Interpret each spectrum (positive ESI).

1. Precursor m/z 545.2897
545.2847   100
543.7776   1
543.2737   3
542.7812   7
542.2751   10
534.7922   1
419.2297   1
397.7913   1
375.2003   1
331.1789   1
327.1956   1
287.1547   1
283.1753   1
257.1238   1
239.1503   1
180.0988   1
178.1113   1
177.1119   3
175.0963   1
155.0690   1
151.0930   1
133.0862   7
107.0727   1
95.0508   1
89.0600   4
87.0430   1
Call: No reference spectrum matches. Formula: undetermined. Fragments with one fitting formula: 95.0508 C6H7O+, 89.0600 C4H9O2+, 87.0430 C4H7O2+. Often a marker: 89.0600 (polyethylene glycol unit); isomers are possible. Eluted at 3.8 min.

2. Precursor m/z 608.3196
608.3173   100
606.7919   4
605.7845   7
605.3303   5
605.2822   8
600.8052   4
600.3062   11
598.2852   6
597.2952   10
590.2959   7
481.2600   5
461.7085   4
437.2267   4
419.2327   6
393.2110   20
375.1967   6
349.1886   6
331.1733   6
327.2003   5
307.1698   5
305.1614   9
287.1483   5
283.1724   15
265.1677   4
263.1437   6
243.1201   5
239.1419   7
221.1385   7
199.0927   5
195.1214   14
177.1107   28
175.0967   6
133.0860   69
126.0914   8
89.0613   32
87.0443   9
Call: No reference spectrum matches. Formula: undetermined. Fragments with one fitting formula: 89.0613 C4H9O2+, 87.0443 C4H7O2+. Often a marker: 89.0613 (polyethylene glycol unit); isomers are possible. Eluted at 3.9 min.

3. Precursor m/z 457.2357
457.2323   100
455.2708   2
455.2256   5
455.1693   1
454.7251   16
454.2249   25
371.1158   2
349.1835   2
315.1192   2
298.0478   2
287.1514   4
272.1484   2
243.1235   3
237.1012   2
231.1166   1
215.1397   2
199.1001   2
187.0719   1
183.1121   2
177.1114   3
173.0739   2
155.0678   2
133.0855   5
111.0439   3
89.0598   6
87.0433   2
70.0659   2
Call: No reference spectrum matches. Formula: undetermined. Fragments with one fitting formula: 89.0598 C4H9O2+, 87.0433 C4H7O2+, 70.0659 C4H8N+. Often a marker: 89.0598 (polyethylene glycol unit); isomers are possible. Eluted at 3.7 min.

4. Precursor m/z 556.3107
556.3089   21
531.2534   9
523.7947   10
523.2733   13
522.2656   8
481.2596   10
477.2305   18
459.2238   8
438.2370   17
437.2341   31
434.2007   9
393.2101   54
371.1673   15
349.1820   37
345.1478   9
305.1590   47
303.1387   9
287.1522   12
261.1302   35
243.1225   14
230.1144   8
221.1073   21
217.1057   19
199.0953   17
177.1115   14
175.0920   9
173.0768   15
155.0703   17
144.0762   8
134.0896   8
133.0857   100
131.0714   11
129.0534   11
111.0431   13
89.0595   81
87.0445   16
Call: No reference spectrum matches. Formula: undetermined. Fragments with one fitting formula: 89.0595 C4H9O2+, 87.0445 C4H7O2+. Often a marker: 89.0595 (polyethylene glycol unit); isomers are possible. Eluted at 3.9 min.

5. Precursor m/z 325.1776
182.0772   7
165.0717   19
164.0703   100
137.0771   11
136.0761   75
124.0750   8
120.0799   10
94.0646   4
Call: Best ion formula, uncertain: C16H25N2O5+. This spectrum alone may not be enough to confirm it. Eluted at 3.5 min.
Annotated peaks: 164.0703 = C9H10NO2+; 136.0761 = C8H10NO+; 124.0750 = C7H10NO+; 120.0799 = C8H10N+; 94.0646 = C6H8N+

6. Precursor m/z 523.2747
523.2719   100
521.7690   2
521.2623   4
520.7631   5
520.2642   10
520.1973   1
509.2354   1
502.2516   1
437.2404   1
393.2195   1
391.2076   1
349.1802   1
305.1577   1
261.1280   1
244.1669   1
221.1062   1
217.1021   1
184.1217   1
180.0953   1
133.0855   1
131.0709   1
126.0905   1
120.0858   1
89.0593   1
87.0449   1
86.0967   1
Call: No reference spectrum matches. Formula: undetermined. Fragments with one fitting formula: 89.0593 C4H9O2+, 87.0449 C4H7O2+, 86.0967 C5H12N+. Eluted at 3.8 min.

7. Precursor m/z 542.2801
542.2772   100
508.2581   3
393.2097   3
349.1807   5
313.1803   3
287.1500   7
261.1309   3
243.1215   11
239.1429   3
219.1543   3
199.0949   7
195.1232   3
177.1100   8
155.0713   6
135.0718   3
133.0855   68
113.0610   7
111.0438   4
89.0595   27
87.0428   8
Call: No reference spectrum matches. Tentative formulas, best first: C27H44NO8S+ 0.24. Fragments with one fitting formula: 89.0595 C4H9O2+, 87.0428 C4H7O2+. Often a marker: 89.0595 (polyethylene glycol unit); isomers are possible. Eluted at 3.9 min.

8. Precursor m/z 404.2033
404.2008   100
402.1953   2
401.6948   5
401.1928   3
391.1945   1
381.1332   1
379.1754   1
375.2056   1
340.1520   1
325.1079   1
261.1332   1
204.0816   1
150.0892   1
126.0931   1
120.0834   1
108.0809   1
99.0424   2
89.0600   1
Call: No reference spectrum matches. Formula: undetermined. Fragments with one fitting formula: 126.0931 C7H12NO+, 89.0600 C4H9O2+. Often a marker: 89.0600 (polyethylene glycol unit); isomers are possible. Eluted at 3.8 min.

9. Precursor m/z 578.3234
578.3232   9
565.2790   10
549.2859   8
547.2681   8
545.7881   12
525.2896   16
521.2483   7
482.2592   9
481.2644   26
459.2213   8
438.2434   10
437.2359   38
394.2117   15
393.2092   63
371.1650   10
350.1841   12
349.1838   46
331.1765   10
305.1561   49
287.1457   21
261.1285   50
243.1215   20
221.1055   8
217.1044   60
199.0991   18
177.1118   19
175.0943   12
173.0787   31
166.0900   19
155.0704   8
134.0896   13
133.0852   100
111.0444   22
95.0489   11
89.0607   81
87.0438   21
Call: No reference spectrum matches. Formula: undetermined. Fragments with one fitting formula: 89.0607 C4H9O2+, 87.0438 C4H7O2+. Often a marker: 89.0607 (polyethylene glycol unit); isomers are possible. Eluted at 3.9 min.

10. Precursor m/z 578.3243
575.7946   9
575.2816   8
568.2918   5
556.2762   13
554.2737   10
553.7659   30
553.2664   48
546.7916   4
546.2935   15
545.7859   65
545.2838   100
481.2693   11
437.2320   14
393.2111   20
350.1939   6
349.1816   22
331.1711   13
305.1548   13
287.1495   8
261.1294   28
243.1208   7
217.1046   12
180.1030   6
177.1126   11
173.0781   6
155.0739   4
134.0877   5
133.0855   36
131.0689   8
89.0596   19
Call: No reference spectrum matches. Formula: undetermined. Mass differences fit CH4O to 546.2935. Fragments with one fitting formula: 89.0596 C4H9O2+. Often a marker: 89.0596 (polyethylene glycol unit); isomers are possible. Eluted at 3.9 min.

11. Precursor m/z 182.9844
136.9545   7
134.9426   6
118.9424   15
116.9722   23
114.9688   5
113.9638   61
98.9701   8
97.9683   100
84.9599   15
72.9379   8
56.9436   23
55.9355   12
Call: Reads as inorganic or metal-containing ion. Eluted at 1.7 min.

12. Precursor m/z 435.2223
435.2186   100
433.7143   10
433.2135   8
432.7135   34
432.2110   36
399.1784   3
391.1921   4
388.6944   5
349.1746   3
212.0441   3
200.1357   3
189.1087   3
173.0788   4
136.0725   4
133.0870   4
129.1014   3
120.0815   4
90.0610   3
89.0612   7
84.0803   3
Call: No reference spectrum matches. Formula: undetermined. Fragments with one fitting formula: 89.0612 C4H9O2+, 84.0803 C5H10N+. Often a marker: 89.0612 (polyethylene glycol unit); isomers are possible. Eluted at 3.6 min.

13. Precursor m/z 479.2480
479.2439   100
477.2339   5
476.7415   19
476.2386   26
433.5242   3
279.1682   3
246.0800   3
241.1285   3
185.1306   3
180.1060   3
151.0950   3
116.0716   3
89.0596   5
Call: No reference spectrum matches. Formula: undetermined. Fragments with one fitting formula: 116.0716 C5H10NO2+, 89.0596 C4H9O2+. Often a marker: 89.0596 (polyethylene glycol unit); isomers are possible. Eluted at 3.7 min.

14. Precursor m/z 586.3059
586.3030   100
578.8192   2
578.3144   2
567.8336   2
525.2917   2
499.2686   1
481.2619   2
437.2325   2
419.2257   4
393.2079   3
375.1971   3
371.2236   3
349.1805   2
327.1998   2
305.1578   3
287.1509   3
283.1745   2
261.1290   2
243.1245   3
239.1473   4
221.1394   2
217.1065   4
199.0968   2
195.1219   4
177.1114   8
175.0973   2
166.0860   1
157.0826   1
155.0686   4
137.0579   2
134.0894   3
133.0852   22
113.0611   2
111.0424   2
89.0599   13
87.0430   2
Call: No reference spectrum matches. Tentative formulas, best first: C25H48NO14+ 0.34; C32H44NO9+ 0.12. Fragments with one fitting formula: 89.0599 C4H9O2+, 87.0430 C4H7O2+. Often a marker: 89.0599 (polyethylene glycol unit); isomers are possible. Eluted at 3.9 min.

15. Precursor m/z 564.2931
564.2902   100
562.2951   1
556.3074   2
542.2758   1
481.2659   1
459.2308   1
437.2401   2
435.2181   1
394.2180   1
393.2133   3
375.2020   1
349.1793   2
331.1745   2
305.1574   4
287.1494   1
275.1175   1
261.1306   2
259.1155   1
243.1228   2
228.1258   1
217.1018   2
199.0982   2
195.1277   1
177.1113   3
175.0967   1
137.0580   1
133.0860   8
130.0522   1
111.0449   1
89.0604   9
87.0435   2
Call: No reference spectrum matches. Tentative formulas, best first: C26H47NO10P+ 0.09. Fragments with one fitting formula: 89.0604 C4H9O2+, 87.0435 C4H7O2+. Often a marker: 89.0604 (polyethylene glycol unit); isomers are possible. Eluted at 3.9 min.

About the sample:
Source: Homo sapiens
Instrument: maXis
Study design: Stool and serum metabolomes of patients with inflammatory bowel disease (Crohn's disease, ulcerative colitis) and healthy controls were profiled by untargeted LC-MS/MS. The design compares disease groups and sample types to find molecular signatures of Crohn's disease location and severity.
Material: feces
Clinical group: Crohn's disease
Data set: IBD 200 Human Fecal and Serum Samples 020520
